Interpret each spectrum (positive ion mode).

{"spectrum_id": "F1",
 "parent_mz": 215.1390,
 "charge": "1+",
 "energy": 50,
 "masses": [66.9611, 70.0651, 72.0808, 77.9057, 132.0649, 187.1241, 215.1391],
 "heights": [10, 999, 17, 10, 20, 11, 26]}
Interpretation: Likely H-Pro-Val-OH, CC(C)C(NC(=O)C1CCCN1)C(=O)O or a close isomer (C10H18N2O3, [M+H]+). Likely class: Carboxylic acids and derivatives. Retention time: 19.8 min.
Structure candidates for C10H18N2O3 [M+H]+, most likely first: 0.77 H-Pro-Val-OH, CC(C)C(NC(=O)C1CCCN1)C(=O)O; 0.23 not listed
Peak assignments: m/z 70.0651 C4H8N+ (loss of C6H11NO3); m/z 215.1391 precursor

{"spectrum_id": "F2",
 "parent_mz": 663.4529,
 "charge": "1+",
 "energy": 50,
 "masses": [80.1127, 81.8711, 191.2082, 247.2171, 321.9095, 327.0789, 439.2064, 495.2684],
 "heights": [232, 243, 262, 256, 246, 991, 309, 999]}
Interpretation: Ion formula C42H64O4P+; adduct and structure open. This scan alone may not settle the call. Retention time: 19.8 min.

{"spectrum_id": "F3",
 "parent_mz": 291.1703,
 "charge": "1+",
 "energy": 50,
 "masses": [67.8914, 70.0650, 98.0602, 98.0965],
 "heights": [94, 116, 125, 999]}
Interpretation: [M+H]+ of C16H22N2O3; a weak lead is ethyl piperidinoacetylaminobenzoate, CCOC(=O)c1ccc(NC(=O)CN2CCCCC2)cc1 or something close to it. Likely class: Benzene and substituted derivatives. Retention time: 19.8 min.
Structure candidates for C16H22N2O3 [M+H]+, most likely first: 0.42 ethyl piperidinoacetylaminobenzoate, CCOC(=O)c1ccc(NC(=O)CN2CCCCC2)cc1; 0.05 CN1CCCCC1C(=O)NC(Cc1ccccc1)C(=O)O; 0.53 not listed
Peak assignments: m/z 70.0650 C4H8N+; m/z 98.0602 C5H8NO+ (loss of C11H15NO2); m/z 98.0965 C6H12N+ (loss of C10H11NO3)

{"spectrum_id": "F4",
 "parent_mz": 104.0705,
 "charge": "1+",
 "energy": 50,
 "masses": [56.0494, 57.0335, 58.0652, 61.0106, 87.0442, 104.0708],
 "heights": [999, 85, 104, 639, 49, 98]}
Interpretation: C4H10NO2+; most likely C4H9NO2 as [M+H]+. No structure assigned. Retention time: 19.8 min.
Structure candidates for C4H9NO2 [M+H]+, most likely first: 0.11 (3-aminooxetan-3-yl)methanol, NC1(CO)COC1; 0.89 not listed
Peak assignments: m/z 56.0494 C3H6N+ (loss of CH4O2); m/z 57.0335 C3H5O+ (loss of CH5NO); m/z 58.0652 C3H8N+ (loss of CH2O2); m/z 87.0442 C4H7O2+ (loss of NH3); m/z 104.0708 precursor

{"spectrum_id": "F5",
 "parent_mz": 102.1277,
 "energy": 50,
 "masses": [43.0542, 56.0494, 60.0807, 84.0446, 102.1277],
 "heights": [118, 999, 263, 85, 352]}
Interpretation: C6H16N+; most likely C6H15N as [M+H]+. No structure assigned. Retention time: 19.8 min.

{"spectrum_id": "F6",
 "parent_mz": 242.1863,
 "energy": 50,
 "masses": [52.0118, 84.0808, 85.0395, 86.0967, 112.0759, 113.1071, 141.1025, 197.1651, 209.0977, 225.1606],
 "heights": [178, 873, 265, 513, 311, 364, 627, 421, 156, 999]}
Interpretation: C12H24N3O2+; most likely C12H23N3O2 as [M+H]+. No structure assigned. Retention time: 19.8 min.
Structure candidates for C12H23N3O2 [M+H]+, most likely first: 0.34 3-(4-aminobutyl)-6-(2-methylpropyl)piperazine-2,5-dione, CC(C)CC1NC(=O)C(CCCCN)NC1=O; 0.12 3-(4-aminobutyl)-6-[(2S)-butan-2-yl]piperazine-2,5-dione, CCC(C)C1NC(=O)C(CCCCN)NC1=O (in silico); 0.54 not listed
Peak assignments: m/z 84.0808 C5H10N+ (loss of C7H14N2O2); m/z 85.0395 C3H5N2O+ (loss of C9H19NO); m/z 86.0967 C5H12N+ (loss of C7H12N2O2); m/z 112.0759 C6H10NO+ (loss of C6H14N2O); m/z 113.1071 C6H13N2+ (loss of C6H11NO2); m/z 141.1025 C7H13N2O+ (loss of C5H11NO); m/z 197.1651 C11H21N2O+ (loss of CH3NO); m/z 225.1606 C12H21N2O2+ (loss of NH3)

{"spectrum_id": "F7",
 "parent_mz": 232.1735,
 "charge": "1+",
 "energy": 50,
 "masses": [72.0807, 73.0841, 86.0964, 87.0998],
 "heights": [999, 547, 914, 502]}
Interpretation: [M+H]+ of C11H22N2O3; a weak lead is ValylIsoleucine, CCC(C)C(NC(=O)C(N)C(C)C)C(=O)O or something close to it. Likely class: Carboxylic acids and derivatives. What was isolated is the M+1 isotope of that ion. Retention time: 19.8 min.

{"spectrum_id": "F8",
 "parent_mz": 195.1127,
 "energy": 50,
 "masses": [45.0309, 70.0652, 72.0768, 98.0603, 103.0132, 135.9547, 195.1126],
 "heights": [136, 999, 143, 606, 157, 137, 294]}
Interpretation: Tentative composition C10H15N2O2+. Retention time: 19.8 min.
Peak assignments: m/z 70.0652 C4H8N+ (loss of C6H7NO2); m/z 98.0603 C5H8NO+ (loss of C5H7NO); m/z 195.1126 precursor

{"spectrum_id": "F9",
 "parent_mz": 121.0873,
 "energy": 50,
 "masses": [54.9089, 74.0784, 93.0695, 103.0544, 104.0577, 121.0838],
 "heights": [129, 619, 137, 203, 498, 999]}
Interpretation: By mass alone: 93.0695 C7H9+. The spectrum may be mixed. Retention time: 19.8 min.

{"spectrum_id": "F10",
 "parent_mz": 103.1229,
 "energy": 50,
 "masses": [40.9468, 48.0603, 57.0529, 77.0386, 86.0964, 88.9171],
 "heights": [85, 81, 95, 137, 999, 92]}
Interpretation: C5H15N2+; most likely C5H14N2 as [M+H]+. No structure assigned. Likely class: Organonitrogen compounds. This scan alone may not settle the call. Retention time: 19.8 min.
Structure candidates for C5H14N2 [M+H]+, most likely first: 0.32 Cadaverine, NCCCCCN; 0.07 Dimethylaminopropylamine, CN(C)CCCN; 0.05 N-Isopropylethylenediamine, CC(C)NCCN; 0.56 not listed
Peak assignments: m/z 86.0964 C5H12N+ (loss of NH3)

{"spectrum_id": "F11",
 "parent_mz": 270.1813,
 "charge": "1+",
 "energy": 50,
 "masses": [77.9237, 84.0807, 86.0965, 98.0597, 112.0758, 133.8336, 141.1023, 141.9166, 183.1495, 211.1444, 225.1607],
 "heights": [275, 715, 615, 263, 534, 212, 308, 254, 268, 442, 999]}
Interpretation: Ion formula C13H24N3O3+; adduct and structure open. Likely class: Carboxylic acids and derivatives. Retention time: 19.8 min.
Peak assignments: m/z 84.0807 C5H10N+ (loss of C8H14N2O3); m/z 86.0965 C5H12N+ (loss of C8H12N2O3); m/z 98.0597 C5H8NO+ (loss of C8H16N2O2); m/z 112.0758 C6H10NO+ (loss of C7H14N2O2); m/z 141.1023 C7H13N2O+ (loss of C6H11NO2); m/z 183.1495 C10H19N2O+ (loss of C3H5NO2); m/z 211.1444 C11H19N2O2+ (loss of C2H5NO)

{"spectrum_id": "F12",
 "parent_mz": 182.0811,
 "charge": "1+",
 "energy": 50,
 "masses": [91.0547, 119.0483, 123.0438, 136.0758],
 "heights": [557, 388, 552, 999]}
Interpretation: [M+H]+ of C9H11NO3; a weak lead is Tyrosine, NC(Cc1ccc(O)cc1)C(=O)O or something close to it. Retention time: 19.8 min.
Structure candidates for C9H11NO3 [M+H]+, most likely first: 0.43 Tyrosine, NC(Cc1ccc(O)cc1)C(=O)O; 0.03 3-Hydroxyphenylalanine, NC(Cc1cccc(O)c1)C(=O)O; 0.03 o-Tyrosine, NC(Cc1ccccc1O)C(=O)O; 0.51 not listed
Peak assignments: m/z 91.0547 C7H7+ (loss of C2H5NO3); m/z 119.0483 C8H7O+ (loss of CH5NO2); m/z 123.0438 C7H7O2+ (loss of C2H5NO); m/z 136.0758 C8H10NO+ (loss of CH2O2)

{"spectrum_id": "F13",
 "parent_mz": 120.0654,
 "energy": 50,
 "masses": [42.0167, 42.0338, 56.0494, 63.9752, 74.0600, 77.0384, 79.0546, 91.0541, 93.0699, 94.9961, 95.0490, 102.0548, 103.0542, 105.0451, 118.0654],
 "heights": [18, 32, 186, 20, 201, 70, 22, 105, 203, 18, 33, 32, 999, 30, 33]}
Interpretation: Ion formula C4H10NO3+; adduct and structure open. Retention time: 19.8 min.

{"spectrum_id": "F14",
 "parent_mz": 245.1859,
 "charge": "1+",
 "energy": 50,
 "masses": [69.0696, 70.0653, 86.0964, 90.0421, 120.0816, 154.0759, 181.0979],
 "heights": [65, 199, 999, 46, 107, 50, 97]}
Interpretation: [M+H]+ of C12H24N2O3; a weak lead is H-Leu-Ile-OH, CCC(C)C(NC(=O)C(N)CC(C)C)C(=O)O or something close to it. Likely class: Carboxylic acids and derivatives. Retention time: 19.8 min.
Peak assignments: m/z 69.0696 C5H9+ (loss of C7H16N2O3); m/z 70.0653 C4H8N+ (loss of C8H17NO3); m/z 86.0964 C5H12N+ (loss of C7H13NO3); m/z 120.0816 C8H10N+ (loss of C4H15NO3)

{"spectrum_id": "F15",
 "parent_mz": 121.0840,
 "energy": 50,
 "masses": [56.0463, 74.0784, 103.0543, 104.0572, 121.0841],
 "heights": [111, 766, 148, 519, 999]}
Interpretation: Ion formula C8H10N+; adduct and structure open. What was isolated is the M+1 isotope of that ion. The spectrum may be mixed. Retention time: 19.8 min.

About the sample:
Sample origin: Escherichia coli
Instrument: Thermo Orbitrap Exploris 240
Run details: strain: clinical isolate; dose: 4x MIC; time: 4 h; material: culture supernatant
Title: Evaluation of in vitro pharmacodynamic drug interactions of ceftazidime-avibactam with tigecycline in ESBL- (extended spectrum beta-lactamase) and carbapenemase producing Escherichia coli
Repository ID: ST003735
